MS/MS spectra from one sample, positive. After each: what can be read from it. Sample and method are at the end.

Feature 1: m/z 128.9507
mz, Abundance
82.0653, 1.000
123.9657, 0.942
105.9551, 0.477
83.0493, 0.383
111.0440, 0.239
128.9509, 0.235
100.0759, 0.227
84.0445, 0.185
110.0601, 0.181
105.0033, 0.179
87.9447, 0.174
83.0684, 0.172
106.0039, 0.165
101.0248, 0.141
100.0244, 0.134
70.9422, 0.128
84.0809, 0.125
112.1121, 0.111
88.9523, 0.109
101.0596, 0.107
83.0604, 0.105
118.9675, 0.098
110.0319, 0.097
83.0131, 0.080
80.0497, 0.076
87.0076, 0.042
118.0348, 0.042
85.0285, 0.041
Unknown. Retention 291 s.

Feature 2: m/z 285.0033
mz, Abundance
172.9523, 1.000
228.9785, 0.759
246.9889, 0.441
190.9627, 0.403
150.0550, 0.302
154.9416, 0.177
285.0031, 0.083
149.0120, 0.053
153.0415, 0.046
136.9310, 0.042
Likely inorganic or metal-containing ion. Confidence 0.80. Retention 294 s.

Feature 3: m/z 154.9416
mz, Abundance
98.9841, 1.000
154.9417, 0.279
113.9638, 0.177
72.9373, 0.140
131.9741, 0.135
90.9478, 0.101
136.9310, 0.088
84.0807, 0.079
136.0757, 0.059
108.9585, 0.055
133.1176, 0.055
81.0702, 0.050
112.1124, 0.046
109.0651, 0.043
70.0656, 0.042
Unassigned. Retention 295 s.

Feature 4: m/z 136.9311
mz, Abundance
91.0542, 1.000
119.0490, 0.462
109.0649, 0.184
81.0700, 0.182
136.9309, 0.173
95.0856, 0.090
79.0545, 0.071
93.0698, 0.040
No confident match or formula. Retention 298 s.

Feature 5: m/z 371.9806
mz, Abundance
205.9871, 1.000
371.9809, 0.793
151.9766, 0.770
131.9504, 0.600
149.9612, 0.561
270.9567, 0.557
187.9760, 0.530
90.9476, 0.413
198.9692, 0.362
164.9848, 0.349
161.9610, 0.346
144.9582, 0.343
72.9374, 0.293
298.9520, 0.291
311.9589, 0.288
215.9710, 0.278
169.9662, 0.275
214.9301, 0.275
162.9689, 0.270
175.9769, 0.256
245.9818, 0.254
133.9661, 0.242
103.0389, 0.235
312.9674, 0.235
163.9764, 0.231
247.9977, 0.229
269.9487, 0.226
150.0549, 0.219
Likely inorganic or metal-containing ion. Confidence 0.80. Retention 298 s.

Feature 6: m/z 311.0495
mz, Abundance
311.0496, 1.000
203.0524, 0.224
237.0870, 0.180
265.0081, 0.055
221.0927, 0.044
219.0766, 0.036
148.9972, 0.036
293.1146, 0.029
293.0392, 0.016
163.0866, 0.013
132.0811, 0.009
Likely formula C8H17O9P ([M+Na]+, ion C8H17NaO9P+). Another ion of the same compound would help confirm this. Confidence 0.75. Retention 298 s.
Peaks:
- 311.0496: C8H17NaO9P+ precursor
- 293.0392: C8H15NaO8P+ (H2O lost)
- 265.0081: C6H11NaO8P+ (C2H6O lost)
- 203.0524: C6H12NaO6+ (C2H5O3P lost)
- 148.9972: C2H7NaO4P+ (C6H10O5 lost)

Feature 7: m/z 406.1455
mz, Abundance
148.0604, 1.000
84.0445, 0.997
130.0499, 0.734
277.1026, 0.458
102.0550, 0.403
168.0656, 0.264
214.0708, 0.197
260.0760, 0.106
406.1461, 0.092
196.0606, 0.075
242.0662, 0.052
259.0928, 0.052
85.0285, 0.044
Tentatively H-gamma-Glu-gamma-Glu-Glu-OH, NC(CCC(=O)NC(CCC(=O)NC(CCC(=O)O)C(=O)O)C(=O)O)C(=O)O (C15H23N3O10, [M+H]+). Class: Carboxylic acids and derivatives. Confidence 0.55. Retention 299 s.
Peaks:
- 406.1461: C15H24N3O10+ precursor
- 277.1026: C10H17N2O7+ (C5H7NO3 lost)
- 260.0760: C10H14NO7+ (C5H10N2O3 lost)
- 259.0928: C10H15N2O6+ (C5H9NO4 lost)
- 242.0662: C10H12NO6+ (C5H12N2O4 lost)
- 214.0708: C9H12NO5+ (C6H12N2O5 lost)
- 196.0606: C9H10NO4+
- 168.0656: C8H10NO3+
- 148.0604: C5H10NO4+
- 130.0499: C5H8NO3+
- 102.0550: C4H8NO2+
- 85.0285: C4H5O2+
- 84.0445: C4H6NO+
Candidates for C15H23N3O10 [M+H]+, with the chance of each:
- H-gamma-Glu-gamma-Glu-Glu-OH, NC(CCC(=O)NC(CCC(=O)NC(CCC(=O)O)C(=O)O)C(=O)O)C(=O)O, p=55%
- H-Glu-Glu-Glu-OH, NC(CCC(=O)O)C(=O)NC(CCC(=O)O)C(=O)NC(CCC(=O)O)C(=O)O, p=6%
- NC(CCC(=O)NC(CCC(=O)O)C(=O)NC(CCC(=O)O)C(=O)O)C(=O)O, p=5%
- NC(CCC(=O)O)C(=O)NC(CCC(=O)NC(CCC(=O)O)C(=O)O)C(=O)O, p=3%
- other, p=31%

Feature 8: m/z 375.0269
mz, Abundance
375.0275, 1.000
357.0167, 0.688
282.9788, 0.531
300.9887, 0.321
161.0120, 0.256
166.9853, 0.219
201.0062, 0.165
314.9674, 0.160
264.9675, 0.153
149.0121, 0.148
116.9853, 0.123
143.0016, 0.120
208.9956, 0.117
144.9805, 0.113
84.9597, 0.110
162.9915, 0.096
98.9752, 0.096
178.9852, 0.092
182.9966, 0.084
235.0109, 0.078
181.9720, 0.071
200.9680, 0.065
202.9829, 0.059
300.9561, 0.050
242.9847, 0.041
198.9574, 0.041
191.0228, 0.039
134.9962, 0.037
Likely metal adduct ion. Confidence 0.81. Retention 299 s.

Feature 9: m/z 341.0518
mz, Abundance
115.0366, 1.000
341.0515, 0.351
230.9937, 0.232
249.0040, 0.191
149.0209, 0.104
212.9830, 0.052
Likely O=S(=O)(O)CC1OC(OCC(O)CO)C(O)C(O)C1O or a close isomer (C9H18O10S, [M+Na]+). Class: Glycerolipids. Confidence 0.71. Retention 300 s.
Peaks:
- 341.0515: C9H18NaO10S+ precursor
- 249.0040: C6H10NaO7S+ (C3H8O3 lost)
- 115.0366: C3H8NaO3+
Candidates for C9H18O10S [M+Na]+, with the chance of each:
- O=S(=O)(O)CC1OC(OCC(O)CO)C(O)C(O)C1O, p=71%
- O=S(=O)(O)CC1OC(OC(CO)CO)C(O)C(O)C1O, p=13%
- other, p=16%

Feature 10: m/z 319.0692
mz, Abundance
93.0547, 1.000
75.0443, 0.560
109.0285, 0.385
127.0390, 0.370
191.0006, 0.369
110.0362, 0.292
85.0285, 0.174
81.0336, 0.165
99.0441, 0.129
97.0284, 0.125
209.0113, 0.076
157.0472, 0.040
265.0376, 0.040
[M+H]+ of C9H18O10S; a weak lead is O=S(=O)(O)CC1OC(OCC(O)CO)C(O)C(O)C1O or something close to it. Class: Glycerolipids. Confidence 0.53. Retention 300 s.
Peaks:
- 265.0376: C9H13O7S+ (3 H2O lost)
- 209.0113: C6H9O6S+ (C3H10O4 lost)
- 191.0006: C6H7O5S+ (C3H12O5 lost)
- 127.0390: C6H7O3+ (C3H12O7S lost)
- 110.0362: C6H6O2+•
- 109.0285: C6H5O2+
- 99.0441: C5H7O2+
- 97.0284: C5H5O2+
- 93.0547: C3H9O3+
- 85.0285: C4H5O2+
- 81.0336: C5H5O+
- 75.0443: C3H7O2+
Candidates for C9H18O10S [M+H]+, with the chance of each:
- O=S(=O)(O)CC1OC(OCC(O)CO)C(O)C(O)C1O, p=53%
- O=S(=O)(O)CC1OC(OC(CO)CO)C(O)C(O)C1O, p=14%
- other, p=33%

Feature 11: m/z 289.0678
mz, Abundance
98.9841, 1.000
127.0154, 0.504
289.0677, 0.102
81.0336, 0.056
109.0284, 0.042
Likely formula C8H17O9P ([M+H]+, ion C8H18O9P+). Confidence 0.77. Retention 302 s.
Peaks:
- 289.0677: C8H18O9P+ precursor
- 127.0154: C2H8O4P+ (C6H10O5 lost)
- 109.0284: C6H5O2+ (C2H13O7P lost)
- 98.9841: H4O4P+ (C8H14O5 lost)
- 81.0336: C5H5O+
Candidates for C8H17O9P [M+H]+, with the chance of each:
- ethyl (2,3,4,5,6-pentahydroxycyclohexyl) hydrogen phosphate, CCOP(=O)(O)OC1C(O)C(O)C(O)C(O)C1O, p=46%
- other, p=54%

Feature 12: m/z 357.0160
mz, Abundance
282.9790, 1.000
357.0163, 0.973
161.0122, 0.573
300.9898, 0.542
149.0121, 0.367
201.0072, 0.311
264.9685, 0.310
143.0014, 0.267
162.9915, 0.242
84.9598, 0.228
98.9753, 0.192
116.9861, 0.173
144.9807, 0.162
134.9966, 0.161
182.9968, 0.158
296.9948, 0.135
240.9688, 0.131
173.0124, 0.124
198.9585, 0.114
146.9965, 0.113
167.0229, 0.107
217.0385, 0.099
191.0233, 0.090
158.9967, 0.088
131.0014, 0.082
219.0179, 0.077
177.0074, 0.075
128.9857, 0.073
Precursor loses C2H4O2 to 296.9948. Retention 303 s.

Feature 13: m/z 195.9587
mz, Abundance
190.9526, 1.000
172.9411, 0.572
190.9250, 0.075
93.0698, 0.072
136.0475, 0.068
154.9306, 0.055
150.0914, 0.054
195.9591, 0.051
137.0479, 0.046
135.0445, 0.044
No annotation. Retention 306 s.

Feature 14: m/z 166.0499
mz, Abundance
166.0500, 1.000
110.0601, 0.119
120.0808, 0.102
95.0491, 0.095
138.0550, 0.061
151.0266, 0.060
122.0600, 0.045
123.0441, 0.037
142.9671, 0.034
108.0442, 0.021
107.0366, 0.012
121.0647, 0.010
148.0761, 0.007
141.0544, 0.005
Likely formula C8H7NO3 ([M+H]+, ion C8H8NO3+). Confidence 0.88. Retention 307 s.
Peaks:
- 166.0500: C8H8NO3+ precursor
- 151.0266: C7H5NO3+•
- 138.0550: C7H8NO2+ (CO lost)
- 123.0441: C7H7O2+ (HNCO lost)
- 122.0600: C7H8NO+ (CO2 lost)
- 110.0601: C6H8NO+ (C2O2 lost)
- 108.0442: C6H6NO+ (C2H2O2 lost)
- 107.0366: C6H5NO+•
- 95.0491: C6H7O+ (C2HNO2 lost)
Candidates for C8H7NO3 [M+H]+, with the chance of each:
- Coixol, COc1ccc2nc(O)oc2c1, p=46%
- 5-methoxy-3H-1,3-benzoxazol-2-one, COc1ccc2oc(=O)[nH]c2c1, p=11%
- other, p=43%

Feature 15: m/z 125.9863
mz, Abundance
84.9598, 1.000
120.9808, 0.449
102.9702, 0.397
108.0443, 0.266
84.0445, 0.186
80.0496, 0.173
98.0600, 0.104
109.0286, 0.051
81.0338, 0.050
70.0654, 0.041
Reads as calcium adduct ion (CaC3H4NO2+). Confidence 0.65. Retention 307 s.

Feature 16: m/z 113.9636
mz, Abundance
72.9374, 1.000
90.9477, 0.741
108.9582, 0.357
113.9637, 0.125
Reads as iron adduct ion (FeC2H4NO+). Confidence 0.97. Retention 311 s.

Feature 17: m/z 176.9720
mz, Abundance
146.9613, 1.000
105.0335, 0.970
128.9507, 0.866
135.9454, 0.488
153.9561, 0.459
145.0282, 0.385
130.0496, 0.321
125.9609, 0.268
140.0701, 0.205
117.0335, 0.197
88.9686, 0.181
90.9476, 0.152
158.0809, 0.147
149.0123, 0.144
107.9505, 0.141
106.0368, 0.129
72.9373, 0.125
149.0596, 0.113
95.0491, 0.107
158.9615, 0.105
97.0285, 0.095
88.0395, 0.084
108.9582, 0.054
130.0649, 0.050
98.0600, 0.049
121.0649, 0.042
Reads as iron adduct ion (FeC4H6N2ONa+). This scan alone may not settle the call. Confidence 0.91. Retention 312 s.

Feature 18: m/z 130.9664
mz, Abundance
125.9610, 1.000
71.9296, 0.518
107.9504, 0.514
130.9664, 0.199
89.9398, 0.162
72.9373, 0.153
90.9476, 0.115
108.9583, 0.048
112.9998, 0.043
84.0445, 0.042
Likely inorganic or metal-containing ion. Confidence 0.80. Retention 313 s.

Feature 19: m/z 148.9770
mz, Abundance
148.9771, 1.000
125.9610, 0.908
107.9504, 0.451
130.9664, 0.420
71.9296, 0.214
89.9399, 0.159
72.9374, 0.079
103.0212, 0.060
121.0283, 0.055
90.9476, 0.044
Likely inorganic or metal-containing ion. Confidence 0.80. Retention 313 s.

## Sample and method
Sample origin: Solanum lycopersicum
Mass spectrometer: Q Exactive
Material: Seedling
Extract: methanol-water (1:1)
Time: 1 days post planting
Method: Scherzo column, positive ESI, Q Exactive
Project: Tomato Endophyte Positive Mode
Accession: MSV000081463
